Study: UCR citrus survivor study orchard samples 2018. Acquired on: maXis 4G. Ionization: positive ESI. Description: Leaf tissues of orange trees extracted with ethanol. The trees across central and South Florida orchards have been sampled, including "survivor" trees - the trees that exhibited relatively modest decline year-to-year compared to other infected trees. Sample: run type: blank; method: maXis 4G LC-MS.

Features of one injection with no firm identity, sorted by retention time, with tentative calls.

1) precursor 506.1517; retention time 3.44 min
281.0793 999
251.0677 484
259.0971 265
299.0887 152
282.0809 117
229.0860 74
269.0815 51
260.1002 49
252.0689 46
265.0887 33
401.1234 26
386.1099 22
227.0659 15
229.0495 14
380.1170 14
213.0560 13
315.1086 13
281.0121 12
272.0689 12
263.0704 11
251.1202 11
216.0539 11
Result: No confident formula. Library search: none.

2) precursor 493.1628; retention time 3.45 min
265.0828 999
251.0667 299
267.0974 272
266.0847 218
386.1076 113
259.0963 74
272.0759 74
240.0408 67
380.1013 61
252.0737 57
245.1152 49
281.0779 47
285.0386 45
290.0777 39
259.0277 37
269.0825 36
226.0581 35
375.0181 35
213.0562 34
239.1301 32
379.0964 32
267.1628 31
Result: Ion formula probably C29H26NaO6+. (p = 0.69).
Fragment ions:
m/z 285.0386 C15H9O6+
m/z 281.0779 C15H14NaO4+
m/z 265.0828 C15H14NaO3+
m/z 259.0963 C15H15O4+
m/z 251.0667 C14H12NaO3+
m/z 245.1152 C13H18NaO3+

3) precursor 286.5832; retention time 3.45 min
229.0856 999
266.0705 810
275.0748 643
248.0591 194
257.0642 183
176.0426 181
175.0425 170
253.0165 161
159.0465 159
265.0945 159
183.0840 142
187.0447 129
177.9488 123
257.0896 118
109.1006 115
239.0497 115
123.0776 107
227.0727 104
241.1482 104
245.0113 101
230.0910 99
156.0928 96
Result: No confident formula. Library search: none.

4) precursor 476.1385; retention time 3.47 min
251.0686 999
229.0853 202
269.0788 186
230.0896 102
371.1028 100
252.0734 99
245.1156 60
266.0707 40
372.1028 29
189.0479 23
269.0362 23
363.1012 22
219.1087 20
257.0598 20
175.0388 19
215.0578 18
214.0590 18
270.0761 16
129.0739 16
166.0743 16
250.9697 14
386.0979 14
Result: No confident formula. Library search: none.

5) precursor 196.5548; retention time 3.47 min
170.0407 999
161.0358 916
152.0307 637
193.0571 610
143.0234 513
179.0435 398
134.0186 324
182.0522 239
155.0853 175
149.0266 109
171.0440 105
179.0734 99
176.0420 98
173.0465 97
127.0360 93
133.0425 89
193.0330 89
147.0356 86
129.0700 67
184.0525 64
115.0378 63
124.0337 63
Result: No confident formula. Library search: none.

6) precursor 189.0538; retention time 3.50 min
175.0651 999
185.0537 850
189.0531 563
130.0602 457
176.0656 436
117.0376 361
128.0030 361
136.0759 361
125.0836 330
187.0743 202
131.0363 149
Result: Ion formula probably C11H9O3+. A better scan would help confirm this. Some main peaks are unassigned, so the spectrum may be mixed.

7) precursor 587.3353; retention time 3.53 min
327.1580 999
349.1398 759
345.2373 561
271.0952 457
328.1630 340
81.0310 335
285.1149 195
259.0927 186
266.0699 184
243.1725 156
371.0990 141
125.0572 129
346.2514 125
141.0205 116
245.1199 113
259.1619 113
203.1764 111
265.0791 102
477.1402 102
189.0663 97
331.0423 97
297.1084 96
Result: Ion C35H48NaO6+, likely [M+Na]+ of C35H48O6; structure open. A better scan would help confirm this. (p = 0.80).
Fragment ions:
m/z 349.1398 C20H22NaO4+
m/z 346.2514 C22H34O3+•
m/z 297.1084 C16H18NaO4+
m/z 259.0927 C13H16NaO4+
m/z 243.1725 C15H24NaO+
m/z 125.0572 C5H10NaO2+
m/z 81.0310 C3H6NaO+

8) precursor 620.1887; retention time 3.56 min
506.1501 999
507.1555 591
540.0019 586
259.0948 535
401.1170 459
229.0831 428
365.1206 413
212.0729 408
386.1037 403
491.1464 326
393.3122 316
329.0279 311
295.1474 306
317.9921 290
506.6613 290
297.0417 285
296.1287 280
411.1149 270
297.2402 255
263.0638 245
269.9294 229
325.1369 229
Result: Neutral losses: C5H7NO3 to 491.1464. No confident formula. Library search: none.

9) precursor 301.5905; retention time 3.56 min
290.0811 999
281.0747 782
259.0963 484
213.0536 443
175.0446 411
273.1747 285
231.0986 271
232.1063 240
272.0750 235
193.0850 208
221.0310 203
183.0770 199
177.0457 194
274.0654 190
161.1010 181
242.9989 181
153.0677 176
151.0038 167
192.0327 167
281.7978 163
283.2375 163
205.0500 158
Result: No confident formula. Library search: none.

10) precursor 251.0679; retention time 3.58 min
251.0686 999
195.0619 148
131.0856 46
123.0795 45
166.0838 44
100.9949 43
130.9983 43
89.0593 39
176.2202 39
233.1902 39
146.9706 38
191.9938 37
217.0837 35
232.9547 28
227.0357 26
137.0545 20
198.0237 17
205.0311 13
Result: Ion formula probably C14H12NaO3+. Possibly formed in the source.

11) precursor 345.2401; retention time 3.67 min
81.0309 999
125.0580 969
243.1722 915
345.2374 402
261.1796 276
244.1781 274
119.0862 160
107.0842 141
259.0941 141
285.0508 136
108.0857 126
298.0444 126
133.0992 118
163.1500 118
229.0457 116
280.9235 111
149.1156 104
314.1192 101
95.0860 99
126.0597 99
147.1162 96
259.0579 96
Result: Ion formula probably C20H34NaO3+. A better scan would help confirm this. (p = 0.81).
Fragment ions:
m/z 345.2374 C20H34NaO3+ precursor
m/z 243.1722 C15H24NaO+
m/z 147.1162 C11H15+
m/z 125.0580 C5H10NaO2+
m/z 119.0862 C9H11+
m/z 95.0860 C7H11+
m/z 81.0309 C3H6NaO+

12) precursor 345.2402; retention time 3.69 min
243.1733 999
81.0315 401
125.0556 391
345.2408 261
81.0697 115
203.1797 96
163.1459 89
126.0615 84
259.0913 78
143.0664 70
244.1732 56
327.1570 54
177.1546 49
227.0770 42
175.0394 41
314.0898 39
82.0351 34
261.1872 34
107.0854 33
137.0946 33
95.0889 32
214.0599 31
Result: Ion formula probably C20H34NaO3+. A better scan would help confirm this. (p = 0.81).
Fragment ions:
m/z 243.1733 C17H23O+
m/z 203.1797 C15H23+
m/z 81.0697 C6H9+
m/z 81.0315 C3H6NaO+

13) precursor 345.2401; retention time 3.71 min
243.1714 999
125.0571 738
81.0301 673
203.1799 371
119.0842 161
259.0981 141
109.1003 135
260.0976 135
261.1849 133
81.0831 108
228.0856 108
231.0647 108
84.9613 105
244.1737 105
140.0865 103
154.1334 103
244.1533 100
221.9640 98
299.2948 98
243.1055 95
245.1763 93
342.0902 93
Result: Low-mass fragments fit 154.1334 C8H16N3+, 109.1003 C8H13+. No confident formula. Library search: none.

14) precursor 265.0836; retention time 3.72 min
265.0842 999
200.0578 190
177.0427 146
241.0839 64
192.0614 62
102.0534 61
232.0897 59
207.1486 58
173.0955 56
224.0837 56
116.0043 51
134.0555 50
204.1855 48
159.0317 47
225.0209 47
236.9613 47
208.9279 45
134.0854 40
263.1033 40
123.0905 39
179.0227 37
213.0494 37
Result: Ion formula C15H14NaO3+; adduct and structure open. Another ion of the same compound would help confirm this.

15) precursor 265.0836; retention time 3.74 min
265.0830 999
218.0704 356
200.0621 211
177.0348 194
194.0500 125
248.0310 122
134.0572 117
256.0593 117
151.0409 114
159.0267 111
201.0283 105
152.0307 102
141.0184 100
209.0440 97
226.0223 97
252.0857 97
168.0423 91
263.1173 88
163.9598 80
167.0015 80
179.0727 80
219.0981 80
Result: Ion formula C15H14NaO3+; adduct and structure open. Another ion of the same compound would help confirm this.
